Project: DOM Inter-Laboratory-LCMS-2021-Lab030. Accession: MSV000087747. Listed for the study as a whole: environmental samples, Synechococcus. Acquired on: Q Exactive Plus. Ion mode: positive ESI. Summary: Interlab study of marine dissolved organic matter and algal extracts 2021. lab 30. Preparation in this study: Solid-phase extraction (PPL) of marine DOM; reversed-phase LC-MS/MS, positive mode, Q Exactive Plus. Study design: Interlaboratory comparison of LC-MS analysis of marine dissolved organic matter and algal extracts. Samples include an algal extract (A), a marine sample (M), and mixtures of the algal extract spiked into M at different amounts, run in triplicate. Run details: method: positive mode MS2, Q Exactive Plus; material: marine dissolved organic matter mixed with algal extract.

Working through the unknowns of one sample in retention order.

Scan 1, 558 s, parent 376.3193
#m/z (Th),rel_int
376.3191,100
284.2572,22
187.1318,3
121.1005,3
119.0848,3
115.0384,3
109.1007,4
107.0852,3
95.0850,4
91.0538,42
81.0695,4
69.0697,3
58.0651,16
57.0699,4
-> C24H42NO2+; most likely C24H42NO2 as [M]+. No structure assigned. Estimated probability 0.87.
Annotated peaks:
m/z 376.3191 C24H42NO2+ precursor
m/z 284.2572 C17H34NO2+ (C7H8 lost)
m/z 121.1005 C9H13+
m/z 119.0848 C9H11+
m/z 109.1007 C8H13+
m/z 107.0852 C8H11+
m/z 95.0850 C7H11+
m/z 91.0538 C7H7+
m/z 81.0695 C6H9+
m/z 69.0697 C5H9+
m/z 58.0651 C3H8N+
m/z 57.0699 C4H9+

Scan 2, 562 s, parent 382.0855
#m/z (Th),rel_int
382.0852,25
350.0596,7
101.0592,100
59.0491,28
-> Fragments with one fitting formula: 101.0592 C5H9O2+, 59.0491 C3H7O+. Formula candidates: C18H21ClNO4S+ (87% of fragment height); C15H16N3O9+ (81% of fragment height). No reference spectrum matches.

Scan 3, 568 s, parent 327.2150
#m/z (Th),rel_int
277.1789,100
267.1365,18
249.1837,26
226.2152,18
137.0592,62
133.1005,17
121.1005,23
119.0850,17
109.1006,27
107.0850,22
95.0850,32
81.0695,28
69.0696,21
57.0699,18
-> C18H31O5+; most likely C18H30O5 as [M+H]+. No structure assigned. Estimated probability 0.78.
Annotated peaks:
m/z 277.1789 C17H25O3+ (CH6O2 lost)
m/z 249.1837 C16H25O2+ (C2H6O3 lost)
m/z 137.0592 C8H9O2+ (C10H22O3 lost)
m/z 133.1005 C10H13+ (C8H18O5 lost)
m/z 121.1005 C9H13+
m/z 119.0850 C9H11+
m/z 109.1006 C8H13+
m/z 107.0850 C8H11+
m/z 95.0850 C7H11+
m/z 81.0695 C6H9+
m/z 69.0696 C5H9+
m/z 57.0699 C4H9+

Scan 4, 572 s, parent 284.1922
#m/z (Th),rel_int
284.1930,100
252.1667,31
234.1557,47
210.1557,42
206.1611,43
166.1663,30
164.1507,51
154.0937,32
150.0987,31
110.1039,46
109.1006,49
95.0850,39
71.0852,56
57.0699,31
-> The ion is C16H27O4+. What was isolated is the M+1 isotope of that ion.

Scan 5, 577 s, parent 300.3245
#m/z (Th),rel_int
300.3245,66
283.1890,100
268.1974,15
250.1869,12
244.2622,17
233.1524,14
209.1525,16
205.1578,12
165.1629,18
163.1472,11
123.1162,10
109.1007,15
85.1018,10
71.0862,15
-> Tentative composition C19H42NO+. This spectrum alone may not be enough to confirm it. Some main peaks are unassigned, so the spectrum may be mixed.

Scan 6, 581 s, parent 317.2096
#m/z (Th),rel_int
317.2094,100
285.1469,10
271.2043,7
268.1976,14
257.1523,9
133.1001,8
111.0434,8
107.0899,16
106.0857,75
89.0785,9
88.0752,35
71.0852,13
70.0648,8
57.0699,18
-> Fragments with one fitting formula: 133.1001 C10H13+, 111.0434 C6H7O2+, 106.0857 C4H12NO2+, 88.0752 C4H10NO+, 71.0852 C5H11+, 70.0648 C4H8N+, 57.0699 C4H9+. No formula scored well. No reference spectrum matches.

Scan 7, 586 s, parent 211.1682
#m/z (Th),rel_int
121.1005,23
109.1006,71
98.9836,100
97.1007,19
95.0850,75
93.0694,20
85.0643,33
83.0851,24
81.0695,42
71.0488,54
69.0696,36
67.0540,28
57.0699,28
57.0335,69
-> The ion is C13H23O2+. Estimated probability 1.00.
Annotated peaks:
m/z 121.1005 C9H13+ (C4H10O2 lost)
m/z 109.1006 C8H13+ (C5H10O2 lost)
m/z 97.1007 C7H13+ (C6H10O2 lost)
m/z 95.0850 C7H11+ (C6H12O2 lost)
m/z 93.0694 C7H9+ (C6H14O2 lost)
m/z 85.0643 C5H9O+ (C8H14O lost)
m/z 83.0851 C6H11+ (C7H12O2 lost)
m/z 81.0695 C6H9+ (C7H14O2 lost)
m/z 71.0488 C4H7O+ (C9H16O lost)
m/z 69.0696 C5H9+ (C8H14O2 lost)
m/z 67.0540 C5H7+ (C8H16O2 lost)
m/z 57.0699 C4H9+ (C9H14O2 lost)
m/z 57.0335 C3H5O+ (C10H18O lost)

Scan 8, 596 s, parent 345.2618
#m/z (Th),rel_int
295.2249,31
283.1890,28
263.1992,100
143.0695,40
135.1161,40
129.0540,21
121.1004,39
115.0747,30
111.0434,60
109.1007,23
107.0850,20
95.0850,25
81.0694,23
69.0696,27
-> Tentative composition C19H37O5+. Estimated probability 0.70.
Annotated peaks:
m/z 295.2249 C18H31O3+ (CH6O2 lost)
m/z 283.1890 C16H27O4+ (C3H10O lost)
m/z 263.1992 C17H27O2+ (C2H10O3 lost)
m/z 143.0695 C7H11O3+
m/z 135.1161 C10H15+
m/z 129.0540 C6H9O3+
m/z 121.1004 C9H13+
m/z 115.0747 C6H11O2+
m/z 111.0434 C6H7O2+
m/z 109.1007 C8H13+
m/z 107.0850 C8H11+
m/z 95.0850 C7H11+
m/z 81.0694 C6H9+
m/z 69.0696 C5H9+

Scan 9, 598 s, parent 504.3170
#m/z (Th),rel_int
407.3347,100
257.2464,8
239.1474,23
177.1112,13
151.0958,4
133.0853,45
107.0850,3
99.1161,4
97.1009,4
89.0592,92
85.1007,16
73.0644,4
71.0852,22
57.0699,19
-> Likely C12-alkyl-5-ethoxy-sulfate, CCCCCCCCCCCCOCCOCCOCCOCCOCCOS(=O)(=O)O or a close isomer (C22H46O9S, [M+NH4]+). Class: Organic sulfuric acids and derivatives. Estimated probability 0.73.
Ranked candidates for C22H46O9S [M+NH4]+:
C12-alkyl-5-ethoxy-sulfate, CCCCCCCCCCCCOCCOCCOCCOCCOCCOS(=O)(=O)O, p=0.73
not listed, p=0.27
Annotated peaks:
m/z 407.3347 C22H47O6+ (H3NO3S lost)
m/z 257.2464 C16H33O2+
m/z 239.1474 C10H23O6+
m/z 177.1112 C8H17O4+
m/z 133.0853 C6H13O3+
m/z 89.0592 C4H9O2+
m/z 85.1007 C6H13+
m/z 73.0644 C4H9O+
m/z 71.0852 C5H11+
m/z 57.0699 C4H9+

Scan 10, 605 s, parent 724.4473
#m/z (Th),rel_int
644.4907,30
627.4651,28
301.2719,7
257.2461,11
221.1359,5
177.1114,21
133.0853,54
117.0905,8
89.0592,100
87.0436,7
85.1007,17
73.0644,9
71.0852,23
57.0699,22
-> Tentatively CCCCCCCCCCCCOCCOCCOCCOCCOCCOCCOCCOCCOCCOCCOS(=O)(=O)O or a related isomer (C32H66O14S, [M+NH4]+). Estimated probability 0.64.
Ranked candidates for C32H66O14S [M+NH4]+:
CCCCCCCCCCCCOCCOCCOCCOCCOCCOCCOCCOCCOCCOCCOS(=O)(=O)O, p=0.64
not listed, p=0.36
Annotated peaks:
m/z 627.4651 C32H67O11+ (H3NO3S lost)
m/z 301.2719 C18H37O3+
m/z 257.2461 C16H33O2+
m/z 177.1114 C8H17O4+
m/z 133.0853 C6H13O3+
m/z 117.0905 C6H13O2+
m/z 89.0592 C4H9O2+
m/z 87.0436 C4H7O2+
m/z 85.1007 C6H13+
m/z 73.0644 C4H9O+
m/z 71.0852 C5H11+
m/z 57.0699 C4H9+

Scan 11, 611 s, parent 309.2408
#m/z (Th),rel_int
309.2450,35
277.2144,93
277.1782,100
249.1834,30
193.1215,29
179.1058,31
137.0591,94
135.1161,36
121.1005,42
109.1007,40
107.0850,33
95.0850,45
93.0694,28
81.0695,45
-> The ion is C19H33O3+. Estimated probability 1.00.
Annotated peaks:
m/z 277.2144 C18H29O2+ (CH4O lost)
m/z 249.1834 C16H25O2+ (C3H8O lost)
m/z 193.1215 C12H17O2+ (C7H16O lost)
m/z 179.1058 C11H15O2+ (C8H18O lost)
m/z 137.0591 C8H9O2+ (C11H24O lost)
m/z 135.1161 C10H15+ (C9H18O3 lost)
m/z 121.1005 C9H13+ (C10H20O3 lost)
m/z 109.1007 C8H13+
m/z 107.0850 C8H11+
m/z 95.0850 C7H11+
m/z 93.0694 C7H9+
m/z 81.0695 C6H9+

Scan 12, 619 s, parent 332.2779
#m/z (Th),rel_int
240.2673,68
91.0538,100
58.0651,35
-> The ion is C18H38NO4+. This scan alone may not settle the call. Estimated probability 0.97.
Annotated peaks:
m/z 240.2673 C16H34N+ (C2H4O4 lost)
m/z 91.0538 C7H7+

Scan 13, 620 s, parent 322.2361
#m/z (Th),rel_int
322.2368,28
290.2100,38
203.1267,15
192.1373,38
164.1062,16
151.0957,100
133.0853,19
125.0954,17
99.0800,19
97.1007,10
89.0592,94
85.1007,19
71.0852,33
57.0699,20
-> C19H32NO3+; most likely C19H31NO3 as [M+H]+. No structure assigned. Estimated probability 0.97.
Annotated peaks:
m/z 322.2368 C19H32NO3+ precursor
m/z 290.2100 C18H28NO2+ (CH4O lost)
m/z 192.1373 C12H18NO+ (C7H14O2 lost)
m/z 164.1062 C10H14NO+ (C9H18O2 lost)
m/z 125.0954 C8H13O+ (C11H19NO2 lost)
m/z 99.0800 C6H11O+
m/z 97.1007 C7H13+
m/z 85.1007 C6H13+
m/z 71.0852 C5H11+
m/z 57.0699 C4H9+

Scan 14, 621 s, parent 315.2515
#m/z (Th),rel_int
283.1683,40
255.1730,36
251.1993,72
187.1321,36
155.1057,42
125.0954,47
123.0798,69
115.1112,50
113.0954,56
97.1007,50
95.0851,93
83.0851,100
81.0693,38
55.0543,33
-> C18H35O4+; most likely C18H34O4 as [M+H]+. No structure assigned. Estimated probability 0.87.
Annotated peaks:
m/z 251.1993 C16H27O2+ (C2H8O2 lost)
m/z 187.1321 C10H19O3+ (C8H16O lost)
m/z 155.1057 C9H15O2+ (C9H20O2 lost)
m/z 125.0954 C8H13O+ (C10H22O3 lost)
m/z 123.0798 C8H11O+ (C10H24O3 lost)
m/z 115.1112 C7H15O+
m/z 113.0954 C7H13O+
m/z 97.1007 C7H13+
m/z 95.0851 C7H11+
m/z 83.0851 C6H11+
m/z 81.0693 C6H9+
m/z 55.0543 C4H7+

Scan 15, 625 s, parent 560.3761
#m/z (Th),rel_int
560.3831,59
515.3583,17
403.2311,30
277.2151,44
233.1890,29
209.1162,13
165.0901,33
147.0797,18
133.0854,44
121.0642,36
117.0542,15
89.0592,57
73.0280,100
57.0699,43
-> Formula candidates: C29H54NO9+ (96% of fragment height). Under C29H54NO9+: fragment formulas: 403.2311 C20H35O8+, 277.2151 C18H29O2+, 233.1890 C16H25O+, 209.1162 C12H17O3+, 165.0901 C10H13O2+, 147.0797 C10H11O+, 133.0854 C6H13O3+, 121.0642 C8H9O+, 117.0542 C5H9O3+, 89.0592 C4H9O2+, 73.0280 C3H5O2+, 57.0699 C4H9+. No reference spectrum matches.

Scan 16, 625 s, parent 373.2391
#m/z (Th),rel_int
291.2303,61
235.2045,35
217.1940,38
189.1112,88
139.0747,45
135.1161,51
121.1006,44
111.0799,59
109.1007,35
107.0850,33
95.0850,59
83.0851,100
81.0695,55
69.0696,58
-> Tentative composition C20H37O4S+. Estimated probability 0.53.
Annotated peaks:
m/z 291.2303 C19H31O2+ (CH6O2S lost)
m/z 235.2045 C16H27O+ (C4H10O3S lost)
m/z 217.1940 C16H25+ (C4H12O4S lost)
m/z 189.1112 C9H17O4+ (C11H20S lost)
m/z 139.0747 C8H11O2+
m/z 135.1161 C10H15+
m/z 121.1006 C9H13+
m/z 111.0799 C7H11O+
m/z 109.1007 C8H13+
m/z 107.0850 C8H11+
m/z 95.0850 C7H11+
m/z 83.0851 C6H11+
m/z 81.0695 C6H9+
m/z 69.0696 C5H9+

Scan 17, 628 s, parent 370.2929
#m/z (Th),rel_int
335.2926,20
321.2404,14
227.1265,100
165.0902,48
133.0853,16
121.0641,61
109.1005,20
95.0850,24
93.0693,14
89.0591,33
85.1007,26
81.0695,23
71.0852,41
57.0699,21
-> Fragments with one fitting formula: 165.0902 C10H13O2+, 133.0853 C6H13O3+, 121.0641 C8H9O+, 109.1005 C8H13+, 95.0850 C7H11+, 93.0693 C7H9+, 89.0591 C4H9O2+, 85.1007 C6H13+, 81.0695 C6H9+, 71.0852 C5H11+, 57.0699 C4H9+. Possible markers: 133.0853 (polyethylene glycol unit), 89.0591 (polyethylene glycol unit). No formula scored well. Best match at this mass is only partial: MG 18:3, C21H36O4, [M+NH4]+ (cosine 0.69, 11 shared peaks).

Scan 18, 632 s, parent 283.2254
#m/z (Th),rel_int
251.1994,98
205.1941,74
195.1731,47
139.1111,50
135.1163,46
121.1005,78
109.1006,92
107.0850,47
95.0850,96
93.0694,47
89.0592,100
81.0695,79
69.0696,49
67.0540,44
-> C17H31O3+; most likely C17H30O3 as [M+H]+. No structure assigned. Estimated probability 0.89.
Annotated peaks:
m/z 251.1994 C16H27O2+ (CH4O lost)
m/z 205.1941 C15H25+ (C2H6O3 lost)
m/z 195.1731 C13H23O+ (C4H8O2 lost)
m/z 139.1111 C9H15O+ (C8H16O2 lost)
m/z 135.1163 C10H15+ (C7H16O3 lost)
m/z 121.1005 C9H13+ (C8H18O3 lost)
m/z 109.1006 C8H13+ (C9H18O3 lost)
m/z 107.0850 C8H11+ (C9H20O3 lost)
m/z 95.0850 C7H11+ (C10H20O3 lost)
m/z 93.0694 C7H9+ (C10H22O3 lost)
m/z 81.0695 C6H9+
m/z 69.0696 C5H9+
m/z 67.0540 C5H7+

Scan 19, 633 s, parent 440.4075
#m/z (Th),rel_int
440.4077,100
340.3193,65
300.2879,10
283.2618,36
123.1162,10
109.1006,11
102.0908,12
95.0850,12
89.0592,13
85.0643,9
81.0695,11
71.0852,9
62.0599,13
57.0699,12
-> Tentative composition C27H54NO3+. Estimated probability 0.57.
Annotated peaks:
m/z 440.4077 C27H54NO3+ precursor
m/z 340.3193 C21H42NO2+ (C6H12O lost)
m/z 300.2879 C18H38NO2+ (C9H16O lost)
m/z 283.2618 C18H35O2+ (C9H19NO lost)
m/z 123.1162 C9H15+
m/z 109.1006 C8H13+
m/z 102.0908 C5H12NO+
m/z 95.0850 C7H11+
m/z 85.0643 C5H9O+
m/z 81.0695 C6H9+
m/z 71.0852 C5H11+
m/z 62.0599 C2H8NO+
m/z 57.0699 C4H9+

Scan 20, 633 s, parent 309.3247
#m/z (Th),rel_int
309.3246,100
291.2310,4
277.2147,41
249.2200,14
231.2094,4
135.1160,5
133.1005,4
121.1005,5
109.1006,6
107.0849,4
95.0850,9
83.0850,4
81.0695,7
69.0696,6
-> Fragments with one fitting formula: 109.1006 C8H13+, 107.0849 C8H11+, 95.0850 C7H11+, 83.0850 C6H11+, 81.0695 C6H9+, 69.0696 C5H9+. No formula scored well. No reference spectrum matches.

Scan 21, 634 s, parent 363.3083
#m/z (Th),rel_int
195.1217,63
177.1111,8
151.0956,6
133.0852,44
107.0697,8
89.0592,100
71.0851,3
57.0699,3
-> Tentatively 3,6,9,12-Tetraoxatetracosan-1-ol, CCCCCCCCCCCCOCCOCCOCCOCCO or a related isomer (C20H42O5, [M+H]+). Class: Organooxygen compounds. Estimated probability 0.50.
Ranked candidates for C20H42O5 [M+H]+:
3,6,9,12-Tetraoxatetracosan-1-ol, CCCCCCCCCCCCOCCOCCOCCOCCO, p=0.50
2-[2-[2-(2-dodecan-2-yloxyethoxy)ethoxy]ethoxy]ethanol, CCCCCCCCCCC(C)OCCOCCOCCOCCO, p=0.08
not listed, p=0.42
Annotated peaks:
m/z 195.1217 C8H19O5+ (C12H24 lost)
m/z 151.0956 C6H15O4+
m/z 107.0697 C4H11O3+

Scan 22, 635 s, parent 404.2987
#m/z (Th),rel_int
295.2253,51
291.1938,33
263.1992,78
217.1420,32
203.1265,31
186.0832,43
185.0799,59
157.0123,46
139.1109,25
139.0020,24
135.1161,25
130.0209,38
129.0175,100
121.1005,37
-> C21H42NO6+; most likely C21H38O6 as [M+NH4]+. No structure assigned. This scan alone may not settle the call. Estimated probability 0.83.
Annotated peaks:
m/z 295.2253 C18H31O3+ (C3H11NO3 lost)
m/z 291.1938 C18H27O3+ (C3H15NO3 lost)
m/z 217.1420 C11H21O4+ (C10H21NO2 lost)
m/z 203.1265 C10H19O4+
m/z 185.0799 C9H13O4+
m/z 157.0123 C6H5O5+
m/z 139.1109 C9H15O+
m/z 135.1161 C10H15+
m/z 129.0175 C5H5O4+
m/z 121.1005 C9H13+

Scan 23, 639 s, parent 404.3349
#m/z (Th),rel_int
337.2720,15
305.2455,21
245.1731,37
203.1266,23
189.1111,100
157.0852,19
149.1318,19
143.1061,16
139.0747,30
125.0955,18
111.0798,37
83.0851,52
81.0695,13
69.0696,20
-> Tentatively 3,6,9,12-Tetraoxatetracosan-1-ol, CCCCCCCCCCCCOCCOCCOCCOCCO or a related isomer (C20H42O5, [M+CH3CN+H]+). Another ion of the same compound would help confirm this. Estimated probability 0.50.
Annotated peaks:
m/z 337.2720 C21H37O3+ (CH9NO2 lost)
m/z 305.2455 C20H33O2+ (C2H13NO3 lost)
m/z 245.1731 C13H25O4+ (C9H21NO lost)
m/z 203.1266 C10H19O4+
m/z 189.1111 C9H17O4+
m/z 157.0852 C8H13O3+
m/z 149.1318 C11H17+
m/z 143.1061 C8H15O2+
m/z 139.0747 C8H11O2+
m/z 125.0955 C8H13O+
m/z 111.0798 C7H11O+
m/z 83.0851 C6H11+
m/z 81.0695 C6H9+
m/z 69.0696 C5H9+

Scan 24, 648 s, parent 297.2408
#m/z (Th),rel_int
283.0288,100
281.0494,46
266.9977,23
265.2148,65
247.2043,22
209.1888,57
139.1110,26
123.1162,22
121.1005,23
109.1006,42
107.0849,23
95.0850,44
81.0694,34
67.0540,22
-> The ion is C18H33O3+. This scan alone may not settle the call. Estimated probability 0.98.
Annotated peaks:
m/z 265.2148 C17H29O2+ (CH4O lost)
m/z 247.2043 C17H27O+ (CH6O2 lost)
m/z 209.1888 C14H25O+ (C4H8O2 lost)
m/z 139.1110 C9H15O+ (C9H18O2 lost)
m/z 123.1162 C9H15+ (C9H18O3 lost)
m/z 121.1005 C9H13+ (C9H20O3 lost)
m/z 109.1006 C8H13+ (C10H20O3 lost)
m/z 107.0849 C8H11+ (C10H22O3 lost)
m/z 95.0850 C7H11+
m/z 81.0694 C6H9+
m/z 67.0540 C5H7+

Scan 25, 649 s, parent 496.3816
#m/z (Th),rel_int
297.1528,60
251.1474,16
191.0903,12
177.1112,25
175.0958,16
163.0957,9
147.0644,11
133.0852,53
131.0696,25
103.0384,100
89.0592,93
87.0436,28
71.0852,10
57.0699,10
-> Tentatively CCCCCCCCCCCCCOCCOCCOCCOCCOCCOCC(=O)O or a related isomer (C25H50O8, [M+NH4]+). Estimated probability 0.57.
Ranked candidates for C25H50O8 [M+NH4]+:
CCCCCCCCCCCCCOCCOCCOCCOCCOCCOCC(=O)O, p=0.57
not listed, p=0.43
Annotated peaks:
m/z 297.1528 C12H25O8+ (C13H29N lost)
m/z 251.1474 C11H23O6+
m/z 191.0903 C8H15O5+
m/z 177.1112 C8H17O4+
m/z 175.0958 C8H15O4+
m/z 163.0957 C7H15O4+
m/z 147.0644 C6H11O4+
m/z 133.0852 C6H13O3+
m/z 131.0696 C6H11O3+
m/z 103.0384 C4H7O3+
m/z 89.0592 C4H9O2+
m/z 87.0436 C4H7O2+
m/z 71.0852 C5H11+
m/z 57.0699 C4H9+

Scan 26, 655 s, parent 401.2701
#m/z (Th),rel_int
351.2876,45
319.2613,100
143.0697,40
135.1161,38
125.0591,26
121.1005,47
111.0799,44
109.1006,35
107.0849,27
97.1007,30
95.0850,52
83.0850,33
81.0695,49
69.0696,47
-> Formula candidates: C22H41O4S+ (100% of fragment height). Under C22H41O4S+: main product ions: 351.2876 C22H39O3+, 319.2613 C21H35O2+, 143.0697 C7H11O3+, 135.1161 C10H15+, 125.0591 C7H9O2+, 121.1005 C9H13+, 111.0799 C7H11O+, 109.1006 C8H13+, 107.0849 C8H11+, 97.1007 C7H13+, 95.0850 C7H11+, 83.0850 C6H11+, 81.0695 C6H9+, 69.0696 C5H9+. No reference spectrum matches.

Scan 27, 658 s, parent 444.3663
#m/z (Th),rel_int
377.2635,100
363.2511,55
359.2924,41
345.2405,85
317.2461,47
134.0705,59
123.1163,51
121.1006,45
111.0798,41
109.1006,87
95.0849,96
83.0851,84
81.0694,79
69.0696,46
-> The ion is C25H50NO5+. This scan alone may not settle the call. Estimated probability 0.95.
Annotated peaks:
m/z 359.2924 C24H39O2+ (CH11NO3 lost)
m/z 123.1163 C9H15+
m/z 121.1006 C9H13+
m/z 111.0798 C7H11O+
m/z 109.1006 C8H13+
m/z 95.0849 C7H11+
m/z 83.0851 C6H11+
m/z 81.0694 C6H9+
m/z 69.0696 C5H9+

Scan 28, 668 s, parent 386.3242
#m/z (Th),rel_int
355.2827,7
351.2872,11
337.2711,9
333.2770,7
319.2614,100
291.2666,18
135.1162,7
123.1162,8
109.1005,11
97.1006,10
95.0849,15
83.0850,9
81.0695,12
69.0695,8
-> Tentatively the lipid FA 21:2;O2 methyl ester (C22H40O4, [M+NH4]+). Estimated probability 0.50.
Annotated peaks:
m/z 355.2827 C21H39O4+ (CH5N lost)
m/z 351.2872 C22H39O3+ (H2O + NH3 lost)
m/z 337.2711 C21H37O3+ (CH7NO lost)
m/z 333.2770 C22H37O2+ (2 H2O + NH3 lost)
m/z 319.2614 C21H35O2+ (CH9NO2 lost)
m/z 291.2666 C20H35O+ (C2H9NO3 lost)
m/z 135.1162 C10H15+
m/z 123.1162 C9H15+
m/z 109.1005 C8H13+
m/z 97.1006 C7H13+
m/z 95.0849 C7H11+
m/z 83.0850 C6H11+
m/z 81.0695 C6H9+
m/z 69.0695 C5H9+

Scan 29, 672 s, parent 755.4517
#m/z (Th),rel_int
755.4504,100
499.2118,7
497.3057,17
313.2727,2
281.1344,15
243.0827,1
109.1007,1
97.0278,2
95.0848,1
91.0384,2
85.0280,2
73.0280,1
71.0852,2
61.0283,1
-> Fragments with one fitting formula: 109.1007 C8H13+, 97.0278 C5H5O2+, 95.0848 C7H11+, 91.0384 C3H7O3+, 85.0280 C4H5O2+, 73.0280 C3H5O2+, 71.0852 C5H11+, 61.0283 C2H5O2+. Formula candidates: C38H68NaO13+ (100% of fragment height). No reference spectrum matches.
